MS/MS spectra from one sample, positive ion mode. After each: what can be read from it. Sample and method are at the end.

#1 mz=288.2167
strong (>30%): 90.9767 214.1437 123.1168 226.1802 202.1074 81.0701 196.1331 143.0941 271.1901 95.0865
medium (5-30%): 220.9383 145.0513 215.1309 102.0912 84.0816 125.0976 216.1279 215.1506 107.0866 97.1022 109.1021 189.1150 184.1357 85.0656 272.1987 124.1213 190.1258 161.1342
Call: Losses from the precursor: NH3 to 271.1901. Low-mass fragments fit 109.1021 C8H13+, 97.1022 C7H13+, 95.0865 C7H11+, 85.0656 C5H9O+, 84.0816 C5H10N+, 81.0701 C6H9+. Possible markers: 84.0816 (lysine or pipecolate immonium). No confident formula. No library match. tR 4.2 min.

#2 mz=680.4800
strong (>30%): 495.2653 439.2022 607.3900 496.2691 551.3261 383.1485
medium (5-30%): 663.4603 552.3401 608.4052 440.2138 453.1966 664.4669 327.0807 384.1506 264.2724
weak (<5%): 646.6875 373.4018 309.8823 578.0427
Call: [M+NH4]+ of C42H63O4P, probably Tris(2,4-di-tert-butylphenyl)phosphate, CC(C)(C)c1ccc(OP(=O)(Oc2ccc(C(C)(C)C)cc2C(C)(C)C)Oc2ccc(C(C)(C)C)cc2C(C)(C)C)c(C(C)(C)C)c1. Class: Organic phosphoric acids and derivatives. tR 4.6 min.
Ranked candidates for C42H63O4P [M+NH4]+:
  Tris(2,4-di-tert-butylphenyl)phosphate, CC(C)(C)c1ccc(OP(=O)(Oc2ccc(C(C)(C)C)cc2C(C)(C)C)Oc2ccc(C(C)(C)C)cc2C(C)(C)C)c(C(C)(C)C)c1 (83%)
  other (17%)
Peaks:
  439.2022 C26H32O4P+
  440.2138 C26H33O4P+•
  495.2653 C30H40O4P+
  551.3261 C34H48O4P+
  607.3900 C38H56O4P+

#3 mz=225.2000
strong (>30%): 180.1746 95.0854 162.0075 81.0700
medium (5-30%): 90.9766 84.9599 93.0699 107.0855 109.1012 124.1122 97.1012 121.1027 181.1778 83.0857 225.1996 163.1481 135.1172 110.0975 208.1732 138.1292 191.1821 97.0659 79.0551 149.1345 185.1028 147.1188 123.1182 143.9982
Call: Losses from the precursor: NH3 to 208.1732. No confident formula. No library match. tR 4.6 min.

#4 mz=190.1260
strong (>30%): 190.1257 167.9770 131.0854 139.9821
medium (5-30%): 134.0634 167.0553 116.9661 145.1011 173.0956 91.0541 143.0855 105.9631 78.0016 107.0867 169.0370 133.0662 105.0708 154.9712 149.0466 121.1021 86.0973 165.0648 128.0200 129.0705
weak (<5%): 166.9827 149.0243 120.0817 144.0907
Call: Best ion formula, uncertain: C9H20NOS+. Much of the strong signal is not assigned to this ion. tR 4.1 min.

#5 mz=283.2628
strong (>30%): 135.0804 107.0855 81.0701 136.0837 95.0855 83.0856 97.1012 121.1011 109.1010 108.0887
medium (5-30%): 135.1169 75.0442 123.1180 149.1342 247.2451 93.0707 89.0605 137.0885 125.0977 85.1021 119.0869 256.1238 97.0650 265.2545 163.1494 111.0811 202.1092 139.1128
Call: Composition C18H35O2+; not identified further. tR 3.8 min.
Peaks:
  75.0442 C3H7O2+
  81.0701 C6H9+
  83.0856 C6H11+
  85.1021 C6H13+
  93.0707 C7H9+
  95.0855 C7H11+
  97.0650 C6H9O+
  97.1012 C7H13+
  107.0855 C8H11+
  109.1010 C8H13+
  111.0811 C7H11O+

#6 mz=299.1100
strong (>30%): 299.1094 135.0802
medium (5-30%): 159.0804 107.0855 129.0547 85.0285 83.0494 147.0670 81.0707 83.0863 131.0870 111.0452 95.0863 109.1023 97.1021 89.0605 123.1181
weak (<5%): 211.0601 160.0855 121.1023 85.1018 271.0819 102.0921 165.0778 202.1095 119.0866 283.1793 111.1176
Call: Ion C12H20NaO7+, likely [M+Na]+ of C12H20O7; structure open. This scan alone may not settle the call. tR 4.0 min.
Ranked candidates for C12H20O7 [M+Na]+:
  3R-[3R-(3R-Hydroxybutyryloxy)-butyryloxy)buteric acid, CC(O)CC(=O)OC(C)CC(=O)OC(C)CC(=O)O (35%)
  other (65%)
Peaks:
  81.0707 C6H9+
  83.0494 C5H7O+
  83.0863 C6H11+
  85.0285 C4H5O2+
  85.1018 C6H13+
  89.0605 C4H9O2+
  95.0863 C7H11+
  97.1021 C7H13+
  107.0855 C8H11+
  111.1176 C8H15+
  129.0547 C6H9O3+
  135.0802 C9H11O+
  159.0804 C11H11O+
  211.0601 C10H11O5+
  299.1094 C12H20NaO7+ (precursor)

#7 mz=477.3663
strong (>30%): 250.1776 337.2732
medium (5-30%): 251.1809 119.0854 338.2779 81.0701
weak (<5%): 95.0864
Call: Tentatively 13-aminotridec-8-enoic acid, NCCCCC=CCCCCCCC(=O)O or a related isomer (C13H25NO2, [2M+Na]+). Class: Fatty Acyls. Another ion of the same compound would help confirm this. tR 4.5 min.
Peaks:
  81.0701 C6H9+
  95.0864 C7H11+
  119.0854 C9H11+
  250.1776 C13H25NNaO2+

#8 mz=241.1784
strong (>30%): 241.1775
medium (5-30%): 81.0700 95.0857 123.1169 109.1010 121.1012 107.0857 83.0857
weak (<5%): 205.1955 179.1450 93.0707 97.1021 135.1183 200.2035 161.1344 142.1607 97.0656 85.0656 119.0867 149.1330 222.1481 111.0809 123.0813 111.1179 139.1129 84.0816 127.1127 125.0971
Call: Low-mass fragments fit 149.1330 C11H17+, 111.0809 C7H11O+, 109.1010 C8H13+, 107.0857 C8H11+, 95.0857 C7H11+, 83.0857 C6H11+, 81.0700 C6H9+. No confident formula. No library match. tR 3.9 min.

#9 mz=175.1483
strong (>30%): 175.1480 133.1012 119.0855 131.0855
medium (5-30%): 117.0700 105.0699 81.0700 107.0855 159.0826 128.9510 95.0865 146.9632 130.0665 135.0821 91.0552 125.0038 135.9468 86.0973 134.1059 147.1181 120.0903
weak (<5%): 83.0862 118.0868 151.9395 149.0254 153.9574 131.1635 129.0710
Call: Losses from the precursor: C2H4 to 147.1181, C3H6 to 133.1012, C4H8 to 119.0855, C5H8 to 107.0855. Low-mass fragments fit 133.1012 C10H13+, 131.0855 C10H11+, 119.0855 C9H11+, 117.0700 C9H9+, 107.0855 C8H11+, 105.0699 C8H9+, 95.0865 C7H11+, 91.0552 C7H7+, 83.0862 C6H11+, 81.0700 C6H9+. Possible markers: 91.0552 (benzyl or tropylium). No confident formula. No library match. tR 4.1 min.

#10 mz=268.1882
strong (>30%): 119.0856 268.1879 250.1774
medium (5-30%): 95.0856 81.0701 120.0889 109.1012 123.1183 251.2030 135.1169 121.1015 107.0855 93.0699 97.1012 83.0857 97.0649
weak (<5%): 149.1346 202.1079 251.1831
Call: Losses from the precursor: H2O to 250.1774. Low-mass fragments fit 97.1012 C7H13+, 83.0857 C6H11+. Tentative formulas, best first: C10H26N3O5+ (81% of fragment height). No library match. tR 4.5 min.

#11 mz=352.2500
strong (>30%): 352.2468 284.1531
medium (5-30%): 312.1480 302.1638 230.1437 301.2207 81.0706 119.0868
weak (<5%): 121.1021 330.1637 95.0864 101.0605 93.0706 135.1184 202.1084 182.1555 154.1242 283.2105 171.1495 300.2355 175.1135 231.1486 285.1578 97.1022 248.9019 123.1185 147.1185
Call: Low-mass fragments fit 101.0605 C5H9O2+, 97.1022 C7H13+, 95.0864 C7H11+, 93.0706 C7H9+, 81.0706 C6H9+. No confident formula. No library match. tR 4.5 min.

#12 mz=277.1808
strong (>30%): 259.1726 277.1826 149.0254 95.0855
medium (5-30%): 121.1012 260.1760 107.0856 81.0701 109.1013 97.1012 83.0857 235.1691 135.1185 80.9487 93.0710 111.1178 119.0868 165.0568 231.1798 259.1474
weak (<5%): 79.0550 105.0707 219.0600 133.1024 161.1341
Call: Losses from the precursor: C2H2O to 235.1691. Low-mass fragments fit 111.1178 C8H15+, 109.1013 C8H13+, 107.0856 C8H11+, 97.1012 C7H13+, 95.0855 C7H11+, 83.0857 C6H11+, 81.0701 C6H9+. No confident formula. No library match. tR 4.5 min.

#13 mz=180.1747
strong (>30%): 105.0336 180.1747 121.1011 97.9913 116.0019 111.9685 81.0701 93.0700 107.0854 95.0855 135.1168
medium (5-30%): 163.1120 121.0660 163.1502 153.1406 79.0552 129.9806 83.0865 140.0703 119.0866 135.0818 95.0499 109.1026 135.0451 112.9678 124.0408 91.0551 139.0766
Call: Composition C12H22N+; not identified further. Possibly formed in the source. tR 4.3 min.

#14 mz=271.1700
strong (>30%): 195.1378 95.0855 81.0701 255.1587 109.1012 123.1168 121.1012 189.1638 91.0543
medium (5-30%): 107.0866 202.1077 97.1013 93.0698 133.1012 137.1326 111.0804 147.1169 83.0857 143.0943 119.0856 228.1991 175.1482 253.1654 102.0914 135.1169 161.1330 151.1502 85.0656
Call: Low-mass fragments fit 161.1330 C12H17+, 147.1169 C11H15+, 137.1326 C10H17+, 133.1012 C10H13+, 119.0856 C9H11+, 109.1012 C8H13+, 97.1013 C7H13+, 95.0855 C7H11+, 93.0698 C7H9+, 91.0543 C7H7+, 85.0656 C5H9O+, 83.0857 C6H11+, 81.0701 C6H9+. Possible markers: 91.0543 (benzyl or tropylium). No confident formula. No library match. tR 4.6 min.

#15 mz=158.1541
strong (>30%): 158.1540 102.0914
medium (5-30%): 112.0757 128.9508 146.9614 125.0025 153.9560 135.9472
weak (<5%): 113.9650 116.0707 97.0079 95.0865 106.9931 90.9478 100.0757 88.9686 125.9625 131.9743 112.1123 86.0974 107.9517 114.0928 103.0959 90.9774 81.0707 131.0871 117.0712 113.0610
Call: Ion C9H20NO+, likely [M+H]+ of C9H19NO; structure open. tR 4.4 min.

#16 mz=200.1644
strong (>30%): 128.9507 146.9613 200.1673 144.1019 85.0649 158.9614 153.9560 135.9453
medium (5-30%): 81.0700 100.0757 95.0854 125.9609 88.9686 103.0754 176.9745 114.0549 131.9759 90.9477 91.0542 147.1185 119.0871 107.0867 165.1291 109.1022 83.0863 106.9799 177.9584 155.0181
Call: Losses from the precursor: C4H8 to 144.1019. Low-mass fragments fit 114.0549 C5H8NO2+, 95.0854 C7H11+, 83.0863 C6H11+, 81.0700 C6H9+. No confident formula. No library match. tR 4.0 min.

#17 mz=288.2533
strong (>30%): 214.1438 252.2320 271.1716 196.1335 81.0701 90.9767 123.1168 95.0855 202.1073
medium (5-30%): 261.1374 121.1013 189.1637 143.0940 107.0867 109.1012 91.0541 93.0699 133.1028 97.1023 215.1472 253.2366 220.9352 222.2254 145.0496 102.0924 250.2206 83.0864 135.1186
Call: Best ion formula, uncertain: C16H34NO3+. This scan alone may not settle the call. Much of the strong signal is not assigned to this ion. tR 4.5 min.

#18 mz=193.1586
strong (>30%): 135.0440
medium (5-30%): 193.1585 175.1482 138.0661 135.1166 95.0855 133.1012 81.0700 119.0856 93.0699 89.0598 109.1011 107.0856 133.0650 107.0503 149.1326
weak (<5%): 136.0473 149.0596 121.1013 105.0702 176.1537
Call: Composition C13H21O+; not identified further. Possibly formed in the source. Much of the strong signal is not assigned to this ion. tR 4.5 min.

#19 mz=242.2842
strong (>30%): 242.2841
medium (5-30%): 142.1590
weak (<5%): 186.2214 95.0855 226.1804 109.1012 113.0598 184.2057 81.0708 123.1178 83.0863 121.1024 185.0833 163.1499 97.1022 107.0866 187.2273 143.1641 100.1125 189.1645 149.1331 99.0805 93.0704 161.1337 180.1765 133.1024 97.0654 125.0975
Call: [M]+ of C16H36N, probably Tetrabutylammonium, CCCC[N+](CCCC)(CCCC)CCCC. tR 4.4 min.

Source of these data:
The study covers: Homo sapiens, Propionibacterium acnes
Mass spectrometer: Q Exactive
Preparation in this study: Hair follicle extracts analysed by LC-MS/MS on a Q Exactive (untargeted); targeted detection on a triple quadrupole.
Study: hair follicles propimycin detection
